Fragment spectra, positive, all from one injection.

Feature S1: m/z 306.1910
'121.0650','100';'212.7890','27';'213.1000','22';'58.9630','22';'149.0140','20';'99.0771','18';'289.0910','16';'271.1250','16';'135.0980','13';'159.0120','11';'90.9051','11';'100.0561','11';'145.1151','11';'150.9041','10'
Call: No formula scored well. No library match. Eluted at 3.9 min.

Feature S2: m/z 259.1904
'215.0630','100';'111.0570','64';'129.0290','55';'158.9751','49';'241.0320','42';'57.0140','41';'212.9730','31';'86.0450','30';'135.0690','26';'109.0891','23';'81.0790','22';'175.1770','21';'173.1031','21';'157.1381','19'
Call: No formula scored well. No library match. Eluted at 4.0 min.

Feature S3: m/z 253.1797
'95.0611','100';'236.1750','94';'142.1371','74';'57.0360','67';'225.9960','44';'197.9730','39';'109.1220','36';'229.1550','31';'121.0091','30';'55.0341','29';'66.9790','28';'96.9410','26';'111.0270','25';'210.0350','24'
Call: Best ion formula, uncertain: C15H25O3+. Another ion of the same compound would help confirm this. Much of the strong signal is not assigned to this ion. Eluted at 4.0 min.

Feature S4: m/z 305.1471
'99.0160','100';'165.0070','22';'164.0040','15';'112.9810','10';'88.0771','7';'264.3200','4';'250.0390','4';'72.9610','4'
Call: Best ion formula, uncertain: C14H22N2NaO4+. Confidence 0.58. Eluted at 3.9 min.

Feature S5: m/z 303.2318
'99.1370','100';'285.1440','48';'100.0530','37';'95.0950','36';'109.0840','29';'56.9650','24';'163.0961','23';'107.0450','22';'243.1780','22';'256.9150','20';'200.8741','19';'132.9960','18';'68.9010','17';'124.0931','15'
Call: Best ion formula, uncertain: C20H31O2+. Much of the strong signal is not assigned to this ion. Eluted at 4.0 min.

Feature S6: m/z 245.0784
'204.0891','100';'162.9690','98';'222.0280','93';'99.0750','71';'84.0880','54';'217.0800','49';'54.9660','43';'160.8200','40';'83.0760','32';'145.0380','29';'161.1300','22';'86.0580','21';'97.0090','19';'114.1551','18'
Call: Best ion formula, uncertain: C12H14NaO4+. Much of the strong signal is not assigned to this ion. Eluted at 4.0 min.

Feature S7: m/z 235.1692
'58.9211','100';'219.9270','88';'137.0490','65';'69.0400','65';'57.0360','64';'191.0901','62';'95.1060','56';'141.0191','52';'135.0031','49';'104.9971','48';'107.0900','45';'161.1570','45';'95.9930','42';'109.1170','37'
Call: Best ion formula, uncertain: C15H23O2+. Much of the strong signal is not assigned to this ion. Eluted at 4.0 min.

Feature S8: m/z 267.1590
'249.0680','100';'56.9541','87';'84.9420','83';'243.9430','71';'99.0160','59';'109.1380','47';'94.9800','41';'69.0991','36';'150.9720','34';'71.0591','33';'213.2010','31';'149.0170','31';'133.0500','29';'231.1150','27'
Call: Best ion formula, uncertain: C15H23O4+. Much of the strong signal is not assigned to this ion. Eluted at 4.0 min.

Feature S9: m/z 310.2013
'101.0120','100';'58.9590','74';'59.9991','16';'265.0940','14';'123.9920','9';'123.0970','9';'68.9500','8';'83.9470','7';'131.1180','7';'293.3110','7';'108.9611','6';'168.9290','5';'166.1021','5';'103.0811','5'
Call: Best ion formula, uncertain: C17H28NO4+. Eluted at 3.9 min.

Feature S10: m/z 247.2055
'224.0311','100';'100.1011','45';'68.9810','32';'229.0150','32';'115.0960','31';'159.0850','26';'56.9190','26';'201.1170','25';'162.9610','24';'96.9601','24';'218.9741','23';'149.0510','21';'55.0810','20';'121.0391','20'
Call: No formula scored well. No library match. Eluted at 4.0 min.

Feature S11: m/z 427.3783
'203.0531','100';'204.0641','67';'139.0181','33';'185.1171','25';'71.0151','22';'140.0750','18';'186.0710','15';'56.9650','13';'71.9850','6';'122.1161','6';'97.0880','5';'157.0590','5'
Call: The ion is C26H51O4+. A better scan would help confirm this. Much of the strong signal is not assigned to this ion. Eluted at 4.0 min.

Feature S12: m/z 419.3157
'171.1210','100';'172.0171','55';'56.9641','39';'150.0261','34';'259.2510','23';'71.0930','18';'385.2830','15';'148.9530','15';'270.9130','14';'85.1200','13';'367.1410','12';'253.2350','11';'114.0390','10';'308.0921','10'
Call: Best ion formula, uncertain: C26H43O4+. Much of the strong signal is not assigned to this ion. Eluted at 3.9 min.

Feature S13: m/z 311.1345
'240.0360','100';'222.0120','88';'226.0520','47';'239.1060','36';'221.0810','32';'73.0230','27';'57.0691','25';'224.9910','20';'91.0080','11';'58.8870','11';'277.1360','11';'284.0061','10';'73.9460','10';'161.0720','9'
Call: Likely siloxane background ion. A better scan would help confirm this. Confidence 0.93. Eluted at 4.0 min.

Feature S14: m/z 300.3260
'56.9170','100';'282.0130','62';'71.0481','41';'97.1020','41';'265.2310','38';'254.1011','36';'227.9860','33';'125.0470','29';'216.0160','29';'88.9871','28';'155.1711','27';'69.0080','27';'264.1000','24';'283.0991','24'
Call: No formula scored well. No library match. Eluted at 4.0 min.

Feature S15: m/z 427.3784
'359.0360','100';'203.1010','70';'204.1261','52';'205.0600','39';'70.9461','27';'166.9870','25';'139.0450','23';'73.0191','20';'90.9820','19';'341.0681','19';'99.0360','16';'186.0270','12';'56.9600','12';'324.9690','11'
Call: The ion is C26H51O4+. A better scan would help confirm this. Much of the strong signal is not assigned to this ion. Eluted at 4.0 min.

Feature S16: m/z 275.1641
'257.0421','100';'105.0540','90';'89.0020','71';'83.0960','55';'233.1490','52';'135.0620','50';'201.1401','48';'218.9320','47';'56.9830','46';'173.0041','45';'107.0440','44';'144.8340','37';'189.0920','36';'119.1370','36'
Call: Best ion formula, uncertain: C17H23O3+. Much of the strong signal is not assigned to this ion. Eluted at 4.0 min.

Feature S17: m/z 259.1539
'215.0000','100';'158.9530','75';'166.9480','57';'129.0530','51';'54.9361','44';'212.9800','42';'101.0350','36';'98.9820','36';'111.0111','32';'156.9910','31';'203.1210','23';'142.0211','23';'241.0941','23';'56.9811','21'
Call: Best ion formula, uncertain: C13H23O5+. The call may need more than this one scan. Much of the strong signal is not assigned to this ion. Eluted at 3.9 min.

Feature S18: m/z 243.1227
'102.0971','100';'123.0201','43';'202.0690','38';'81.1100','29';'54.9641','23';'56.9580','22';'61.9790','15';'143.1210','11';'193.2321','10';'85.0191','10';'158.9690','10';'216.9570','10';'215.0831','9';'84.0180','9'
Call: Best ion formula, uncertain: C12H19O5+. Another ion of the same compound would help confirm this. Much of the strong signal is not assigned to this ion. Eluted at 4.0 min.

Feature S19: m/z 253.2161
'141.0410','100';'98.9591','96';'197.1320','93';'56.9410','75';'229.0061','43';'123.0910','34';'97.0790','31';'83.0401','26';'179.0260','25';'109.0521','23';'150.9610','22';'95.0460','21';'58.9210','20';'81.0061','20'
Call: No formula scored well. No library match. Eluted at 4.0 min.

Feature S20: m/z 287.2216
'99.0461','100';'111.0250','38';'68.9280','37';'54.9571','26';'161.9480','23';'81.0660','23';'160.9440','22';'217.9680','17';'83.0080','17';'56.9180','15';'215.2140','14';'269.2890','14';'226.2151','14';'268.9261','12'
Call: Best ion formula, uncertain: C16H31O4+. Much of the strong signal is not assigned to this ion. Eluted at 4.0 min.

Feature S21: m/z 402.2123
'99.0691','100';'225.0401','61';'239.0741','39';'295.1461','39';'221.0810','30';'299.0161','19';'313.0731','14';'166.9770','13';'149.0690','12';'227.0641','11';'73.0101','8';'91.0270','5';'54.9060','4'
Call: Likely siloxane background ion. A better scan would help confirm this. Confidence 0.93. Eluted at 4.0 min.

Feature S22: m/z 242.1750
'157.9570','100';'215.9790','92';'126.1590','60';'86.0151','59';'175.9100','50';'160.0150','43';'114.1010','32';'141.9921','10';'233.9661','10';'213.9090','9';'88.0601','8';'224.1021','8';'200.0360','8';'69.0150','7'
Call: Best ion formula, uncertain: C13H24NO3+. A better scan would help confirm this. Much of the strong signal is not assigned to this ion. Eluted at 3.9 min.

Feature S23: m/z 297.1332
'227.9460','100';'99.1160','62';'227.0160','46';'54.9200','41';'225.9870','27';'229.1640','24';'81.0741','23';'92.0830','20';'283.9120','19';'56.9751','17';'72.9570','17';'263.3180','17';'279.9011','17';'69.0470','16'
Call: No formula scored well. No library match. Eluted at 4.0 min.

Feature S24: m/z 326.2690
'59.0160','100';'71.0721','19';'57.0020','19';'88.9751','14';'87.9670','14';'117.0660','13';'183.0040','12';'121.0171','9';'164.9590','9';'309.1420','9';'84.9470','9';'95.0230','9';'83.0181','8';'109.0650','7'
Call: Best ion formula, uncertain: C19H36NO3+. Much of the strong signal is not assigned to this ion. Eluted at 4.0 min.

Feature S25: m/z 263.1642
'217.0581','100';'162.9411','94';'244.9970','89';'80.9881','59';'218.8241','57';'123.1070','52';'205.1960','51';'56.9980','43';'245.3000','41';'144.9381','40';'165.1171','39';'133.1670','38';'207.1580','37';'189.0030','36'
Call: Best ion formula, uncertain: C16H23O3+. Much of the strong signal is not assigned to this ion. Eluted at 4.0 min.

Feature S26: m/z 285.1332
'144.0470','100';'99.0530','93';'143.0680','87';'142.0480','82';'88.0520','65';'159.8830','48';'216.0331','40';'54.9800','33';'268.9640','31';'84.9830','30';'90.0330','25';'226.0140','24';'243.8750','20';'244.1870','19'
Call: The ion at 143.0680 would be the monomer if this is a proton-bound dimer. No formula scored well. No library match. Eluted at 4.0 min.

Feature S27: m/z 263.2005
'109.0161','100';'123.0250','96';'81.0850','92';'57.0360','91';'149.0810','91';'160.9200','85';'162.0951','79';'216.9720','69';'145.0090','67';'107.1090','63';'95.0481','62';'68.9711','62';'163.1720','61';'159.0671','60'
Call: Best ion formula, uncertain: C17H27O2+. Much of the strong signal is not assigned to this ion. Eluted at 3.9 min.

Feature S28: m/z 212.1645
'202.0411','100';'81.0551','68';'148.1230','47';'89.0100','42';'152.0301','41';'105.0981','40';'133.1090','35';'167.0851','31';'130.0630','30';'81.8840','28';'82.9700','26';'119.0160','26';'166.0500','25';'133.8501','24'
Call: Best ion formula, uncertain: C12H22NO2+. Eluted at 4.0 min.

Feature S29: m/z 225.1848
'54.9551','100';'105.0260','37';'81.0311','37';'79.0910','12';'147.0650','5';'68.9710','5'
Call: The ion is C14H25O2+. A better scan would help confirm this. Much of the strong signal is not assigned to this ion. Eluted at 4.0 min.

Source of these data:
Organism: Homo sapiens
Acquired on: Orbitrap Eclipse
Run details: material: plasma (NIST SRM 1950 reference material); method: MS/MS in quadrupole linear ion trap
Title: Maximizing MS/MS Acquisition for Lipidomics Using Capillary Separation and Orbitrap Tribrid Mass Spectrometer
Keywords: lipidomics, nanoLC, tribrid instrument
